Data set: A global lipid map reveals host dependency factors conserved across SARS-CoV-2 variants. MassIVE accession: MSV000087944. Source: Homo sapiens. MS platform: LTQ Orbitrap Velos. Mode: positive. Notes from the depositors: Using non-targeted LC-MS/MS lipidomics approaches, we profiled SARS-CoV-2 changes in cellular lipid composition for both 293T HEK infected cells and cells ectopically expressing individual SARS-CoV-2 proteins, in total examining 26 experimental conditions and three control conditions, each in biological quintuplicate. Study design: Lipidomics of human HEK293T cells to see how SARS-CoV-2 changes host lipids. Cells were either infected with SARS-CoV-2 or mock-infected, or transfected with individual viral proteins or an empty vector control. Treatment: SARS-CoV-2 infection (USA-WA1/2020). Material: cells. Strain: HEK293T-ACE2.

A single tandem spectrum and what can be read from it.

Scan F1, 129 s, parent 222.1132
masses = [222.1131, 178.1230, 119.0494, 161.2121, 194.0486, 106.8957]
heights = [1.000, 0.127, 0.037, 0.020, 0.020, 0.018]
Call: Best ion formula, uncertain: C12H16NO3+. (p = 0.59).
Peaks:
m/z 222.1131 precursor
m/z 178.1230 C11H16NO+
m/z 119.0494 C8H7O+
Structure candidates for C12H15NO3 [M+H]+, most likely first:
benzyl 3-hydroxypyrrolidine-1-carboxylate, O=C(OCc1ccccc1)N1CCC(O)C1 0.12
none of these 0.88
